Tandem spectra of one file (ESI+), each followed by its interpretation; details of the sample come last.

{"SpectrumId": "S1", "Pepmass": 477.1724, "Energy": 15, "productMz": [126.0242, 146.0837, 147.1170, 165.0927, 184.9939, 297.8828, 301.1414, 301.1623, 302.1445, 305.0988, 354.2283, 414.1393], "h": [1, 1, 1, 1, 1, 1, 100, 2, 13, 2, 2, 1], "ion": ["", "", "", "", "", "", "C16H22NaO4+", "", "", "", "", ""]}
Tentatively alpha-CEHC glucuronide, Cc1c(C)c2c(c(C)c1OC1OC(C(=O)O)C(O)C(O)C1O)CCC(C)(CCC(=O)O)O2 or a related isomer (C22H30O10, [M+Na]+). Retention 199 s.
Candidates for C22H30O10 [M+Na]+, with the chance of each: alpha-CEHC glucuronide, Cc1c(C)c2c(c(C)c1OC1OC(C(=O)O)C(O)C(O)C1O)CCC(C)(CCC(=O)O)O2 (0.17) | something else (0.83)

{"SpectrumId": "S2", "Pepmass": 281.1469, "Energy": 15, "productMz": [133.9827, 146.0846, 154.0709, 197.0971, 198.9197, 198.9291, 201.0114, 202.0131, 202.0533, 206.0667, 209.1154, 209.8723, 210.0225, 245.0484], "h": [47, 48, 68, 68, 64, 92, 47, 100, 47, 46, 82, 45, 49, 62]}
Tentative composition C12H22N2NaO4+. Another ion of the same compound would help confirm this. Much of the strong signal is not assigned to this ion. Retention 212 s.

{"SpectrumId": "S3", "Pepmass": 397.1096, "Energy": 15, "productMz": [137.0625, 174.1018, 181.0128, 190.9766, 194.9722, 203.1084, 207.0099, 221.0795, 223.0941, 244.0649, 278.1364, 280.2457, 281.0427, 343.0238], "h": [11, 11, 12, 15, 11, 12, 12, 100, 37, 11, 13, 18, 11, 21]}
Precursor loses C6H8O6 to 221.0795. Retention 171 s.

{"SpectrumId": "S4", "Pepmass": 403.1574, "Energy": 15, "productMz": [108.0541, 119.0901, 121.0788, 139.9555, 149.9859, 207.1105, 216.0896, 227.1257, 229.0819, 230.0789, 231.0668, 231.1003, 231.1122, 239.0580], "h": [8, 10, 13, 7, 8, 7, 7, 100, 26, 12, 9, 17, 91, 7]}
Ion formula C16H28NaO10+; adduct and structure open. This scan alone may not settle the call. Much of the strong signal is not assigned to this ion. Retention 176 s.

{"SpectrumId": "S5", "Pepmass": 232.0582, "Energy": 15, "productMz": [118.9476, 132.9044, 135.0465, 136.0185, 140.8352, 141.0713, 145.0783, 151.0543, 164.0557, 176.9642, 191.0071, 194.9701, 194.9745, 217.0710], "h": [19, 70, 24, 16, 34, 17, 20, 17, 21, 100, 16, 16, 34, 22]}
Tentative composition C10H11NNaO4+. Another ion of the same compound would help confirm this. Much of the strong signal is not assigned to this ion. Retention 203 s.

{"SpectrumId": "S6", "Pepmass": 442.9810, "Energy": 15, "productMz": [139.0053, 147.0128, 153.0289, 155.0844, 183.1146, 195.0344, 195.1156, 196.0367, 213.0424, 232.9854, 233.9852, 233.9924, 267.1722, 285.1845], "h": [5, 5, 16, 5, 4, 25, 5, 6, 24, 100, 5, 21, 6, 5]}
Reads as inorganic or metal-containing ion. This scan alone may not settle the call. Retention 166 s.

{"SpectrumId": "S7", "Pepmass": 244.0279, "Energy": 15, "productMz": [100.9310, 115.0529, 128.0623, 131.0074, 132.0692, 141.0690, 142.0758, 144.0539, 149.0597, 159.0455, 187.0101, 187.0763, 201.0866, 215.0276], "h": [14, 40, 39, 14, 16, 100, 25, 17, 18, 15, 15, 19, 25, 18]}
Ranked ion formulas (unconfirmed): C11H12Cl2NO+ (51% of fragment height). Retention 227 s.

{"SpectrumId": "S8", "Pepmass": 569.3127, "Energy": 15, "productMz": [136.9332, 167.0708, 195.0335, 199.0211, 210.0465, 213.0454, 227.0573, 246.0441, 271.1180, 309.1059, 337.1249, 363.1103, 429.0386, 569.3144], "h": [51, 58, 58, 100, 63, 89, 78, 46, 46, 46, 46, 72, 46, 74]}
Tentative composition C24H50NaO13+. Another ion of the same compound would help confirm this. Retention 168 s.

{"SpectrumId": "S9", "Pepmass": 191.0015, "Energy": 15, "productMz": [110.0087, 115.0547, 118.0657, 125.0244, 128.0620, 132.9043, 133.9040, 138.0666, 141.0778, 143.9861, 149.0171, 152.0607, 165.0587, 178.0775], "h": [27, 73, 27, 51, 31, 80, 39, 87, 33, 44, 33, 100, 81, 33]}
Low-mass fragments fit 125.0244 C6H5O3+. The spectrum may be mixed. Retention 216 s.

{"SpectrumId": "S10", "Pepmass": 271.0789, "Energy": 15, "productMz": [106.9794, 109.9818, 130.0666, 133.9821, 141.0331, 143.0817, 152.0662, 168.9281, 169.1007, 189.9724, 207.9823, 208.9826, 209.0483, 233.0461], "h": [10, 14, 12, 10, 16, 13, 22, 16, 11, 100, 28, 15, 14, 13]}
Tentative composition C15H12NO4+. The selected precursor is its M+1 isotope peak. Retention 175 s.

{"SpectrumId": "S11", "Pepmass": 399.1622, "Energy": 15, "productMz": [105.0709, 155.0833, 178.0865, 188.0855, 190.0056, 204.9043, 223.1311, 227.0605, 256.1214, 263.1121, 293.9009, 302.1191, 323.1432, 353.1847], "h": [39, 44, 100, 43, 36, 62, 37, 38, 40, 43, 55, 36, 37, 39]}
Precursor loses C6H8O6 to 223.1311. Low-mass fragments fit 105.0709 C8H9+. Retention 236 s.

{"SpectrumId": "S12", "Pepmass": 130.0653, "Energy": 15, "productMz": [103.0533, 104.0563, 130.0667], "h": [46, 12, 100], "ion": ["C8H7+", "", "C9H8N+ (precursor)"]}
Ion formula C9H8N+; adduct and structure open. This scan alone may not settle the call. Retention 218 s.

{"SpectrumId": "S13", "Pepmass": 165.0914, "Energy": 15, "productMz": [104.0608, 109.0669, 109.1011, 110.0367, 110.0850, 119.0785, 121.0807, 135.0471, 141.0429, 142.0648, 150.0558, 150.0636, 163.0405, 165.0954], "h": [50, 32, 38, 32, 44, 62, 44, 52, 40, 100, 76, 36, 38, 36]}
Likely formula C10H12O2 ([M+H]+, ion C10H13O2+). Much of the strong signal is not assigned to this ion. Retention 200 s.

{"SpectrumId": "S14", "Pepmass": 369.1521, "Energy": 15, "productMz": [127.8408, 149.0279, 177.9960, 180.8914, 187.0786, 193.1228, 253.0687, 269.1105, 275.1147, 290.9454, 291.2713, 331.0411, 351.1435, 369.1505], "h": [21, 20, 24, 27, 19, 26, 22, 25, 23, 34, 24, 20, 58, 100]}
Tentative composition C16H26NaO8+. This scan alone may not settle the call. Much of the strong signal is not assigned to this ion. Retention 235 s.

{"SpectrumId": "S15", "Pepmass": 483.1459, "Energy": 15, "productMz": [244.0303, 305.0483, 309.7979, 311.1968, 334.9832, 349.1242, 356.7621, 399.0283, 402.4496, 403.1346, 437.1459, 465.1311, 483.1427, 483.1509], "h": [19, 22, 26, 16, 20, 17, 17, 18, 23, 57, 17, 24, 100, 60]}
Tentative composition C20H28NaO12+. This scan alone may not settle the call. Retention 231 s.

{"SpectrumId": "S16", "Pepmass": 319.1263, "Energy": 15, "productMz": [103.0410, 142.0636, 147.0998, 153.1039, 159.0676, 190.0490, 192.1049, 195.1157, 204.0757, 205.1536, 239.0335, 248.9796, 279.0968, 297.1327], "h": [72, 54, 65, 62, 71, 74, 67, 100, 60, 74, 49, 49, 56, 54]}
Ion formula C14H20N2NaO5+; adduct and structure open. This scan alone may not settle the call. Retention 162 s.

{"SpectrumId": "S17", "Pepmass": 549.2293, "Energy": 15, "productMz": [149.1341, 155.0858, 181.0134, 210.1434, 231.0401, 251.0957, 321.1804, 330.1132, 337.0669, 353.9377, 369.0707, 373.1984, 374.2030, 549.2287], "h": [6, 4, 8, 6, 6, 5, 9, 4, 5, 7, 5, 100, 17, 46], "ion": ["", "C12H11+", "C8H5O5+", "", "", "", "C20H26NaO2+", "", "", "", "", "C20H30NaO5+", "", "C26H38NaO11+ (precursor)"]}
Tentative composition C26H38NaO11+. This scan alone may not settle the call. Retention 187 s.

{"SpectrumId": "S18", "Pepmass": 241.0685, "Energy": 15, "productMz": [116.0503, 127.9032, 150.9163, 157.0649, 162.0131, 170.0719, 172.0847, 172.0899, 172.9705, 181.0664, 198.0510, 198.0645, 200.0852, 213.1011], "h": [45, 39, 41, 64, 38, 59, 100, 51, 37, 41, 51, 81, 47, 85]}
Precursor loses HNCO to 198.0645. Low-mass fragments fit 116.0503 C8H6N+. Retention 232 s.

{"SpectrumId": "S19", "Pepmass": 549.2281, "Energy": 15, "productMz": [195.1678, 206.0444, 220.0998, 284.1866, 296.1269, 315.0529, 373.1983, 373.2349, 374.1997, 375.2043, 411.0173, 491.8994, 546.1932, 549.2260], "h": [5, 7, 5, 5, 11, 6, 100, 22, 21, 7, 5, 7, 7, 47], "ion": ["", "", "", "", "", "", "C20H30NaO5+", "", "", "", "", "", "", "C26H38NaO11+ (precursor)"]}
Tentative composition C26H38NaO11+. This scan alone may not settle the call. Retention 235 s.

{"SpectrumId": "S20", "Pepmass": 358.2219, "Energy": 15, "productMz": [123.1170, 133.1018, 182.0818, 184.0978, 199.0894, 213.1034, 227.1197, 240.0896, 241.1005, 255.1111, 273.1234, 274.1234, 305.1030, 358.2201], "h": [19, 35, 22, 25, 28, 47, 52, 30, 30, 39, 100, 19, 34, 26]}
Low-mass fragments fit 133.1018 C10H13+, 123.1170 C9H15+. Retention 233 s.

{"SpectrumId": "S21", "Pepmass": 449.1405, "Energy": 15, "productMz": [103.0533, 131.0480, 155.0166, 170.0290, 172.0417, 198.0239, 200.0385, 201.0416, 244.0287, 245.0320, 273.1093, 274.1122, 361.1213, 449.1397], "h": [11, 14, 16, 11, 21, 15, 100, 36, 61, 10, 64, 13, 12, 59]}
Tentative composition C20H26NaO10+. This scan alone may not settle the call. Retention 223 s.

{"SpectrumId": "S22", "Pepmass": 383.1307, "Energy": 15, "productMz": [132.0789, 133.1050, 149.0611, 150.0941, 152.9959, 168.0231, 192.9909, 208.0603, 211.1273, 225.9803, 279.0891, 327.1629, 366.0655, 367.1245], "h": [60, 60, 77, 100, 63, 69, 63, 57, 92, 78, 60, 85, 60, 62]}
Tentative composition C16H24NaO9+. This scan alone may not settle the call. Much of the strong signal is not assigned to this ion. Retention 219 s.

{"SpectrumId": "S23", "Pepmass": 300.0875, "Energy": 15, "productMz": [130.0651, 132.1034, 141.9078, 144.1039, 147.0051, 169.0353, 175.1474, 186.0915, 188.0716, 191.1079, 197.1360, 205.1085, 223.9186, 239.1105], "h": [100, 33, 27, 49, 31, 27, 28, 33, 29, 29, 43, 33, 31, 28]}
Low-mass fragments fit 132.1034 C6H14NO2+, 130.0651 C9H8N+. Possible markers: 130.0651 (indole methylene). Retention 195 s.

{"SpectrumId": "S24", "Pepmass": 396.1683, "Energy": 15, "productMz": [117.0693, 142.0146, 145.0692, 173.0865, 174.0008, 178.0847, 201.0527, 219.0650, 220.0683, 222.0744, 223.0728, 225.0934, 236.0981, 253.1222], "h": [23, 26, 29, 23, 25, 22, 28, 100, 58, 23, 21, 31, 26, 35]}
Tentative composition C16H30NO8S+. This scan alone may not settle the call. Retention 208 s.

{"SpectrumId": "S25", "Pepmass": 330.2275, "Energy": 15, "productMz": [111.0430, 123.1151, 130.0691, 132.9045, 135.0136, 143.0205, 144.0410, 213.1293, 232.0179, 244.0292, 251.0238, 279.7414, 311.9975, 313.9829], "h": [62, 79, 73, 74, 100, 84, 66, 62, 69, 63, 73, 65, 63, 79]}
Tentative composition C17H32NO5+. This scan alone may not settle the call. Much of the strong signal is not assigned to this ion. Retention 191 s.

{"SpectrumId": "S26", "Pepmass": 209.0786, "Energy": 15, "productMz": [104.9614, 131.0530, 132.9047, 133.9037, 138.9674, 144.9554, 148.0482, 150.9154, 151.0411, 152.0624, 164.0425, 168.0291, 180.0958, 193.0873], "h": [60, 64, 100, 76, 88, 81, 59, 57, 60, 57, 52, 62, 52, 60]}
Tentative composition C9H14NaO4+. Another ion of the same compound would help confirm this. Much of the strong signal is not assigned to this ion. Retention 183 s.

{"SpectrumId": "S27", "Pepmass": 257.1497, "Energy": 15, "productMz": [102.0551, 108.9612, 111.0811, 128.1067, 129.0668, 130.0500, 131.0515, 147.0760, 166.0687, 166.1231, 167.0734, 175.0097, 177.0759, 194.1177], "h": [3, 4, 19, 5, 6, 100, 6, 13, 3, 6, 3, 4, 5, 4], "ion": ["", "", "C7H11O+", "C7H14NO+", "C5H9N2O2+", "C5H8NO3+", "", "C5H11N2O3+", "", "C10H16NO+", "", "", "", "C11H16NO2+"]}
Likely formula C12H20N2O4 ([M+H]+, ion C12H21N2O4+). Retention 175 s.
Candidates for C12H20N2O4 [M+H]+, with the chance of each: C=CCCCCC(=O)NC(CCC(N)=O)C(=O)O (in silico) (0.08) | N(2)-[(2E)-3-methylhex-2-enoyl]-glutamine, CCCC(C)=CC(=O)NC(CCC(N)=O)C(=O)O (0.03) | something else (0.89)

{"SpectrumId": "S28", "Pepmass": 483.1457, "Energy": 15, "productMz": [137.0574, 149.0082, 161.0267, 162.0928, 198.9508, 204.0744, 224.0335, 234.0864, 270.0145, 307.0973, 307.1522, 309.1081, 417.0023, 430.0911], "h": [67, 49, 51, 86, 56, 64, 50, 49, 61, 51, 72, 100, 57, 69], "ion": ["C6H10NaO2+", "C4H5O6+", "", "", "", "", "", "", "", "C19H15O4+", "", "", "", ""]}
Tentative composition C20H28NaO12+. This scan alone may not settle the call. Retention 180 s.

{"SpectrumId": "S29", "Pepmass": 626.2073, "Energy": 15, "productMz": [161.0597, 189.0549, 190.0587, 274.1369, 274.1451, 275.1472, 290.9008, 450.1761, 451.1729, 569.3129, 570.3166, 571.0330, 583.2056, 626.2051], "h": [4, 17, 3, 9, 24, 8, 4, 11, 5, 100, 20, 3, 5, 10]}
Ion formula C28H36NO15+; adduct and structure open. This scan alone may not settle the call. Much of the strong signal is not assigned to this ion. Retention 183 s.

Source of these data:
Instrument: Waters SYNAPT G2-S
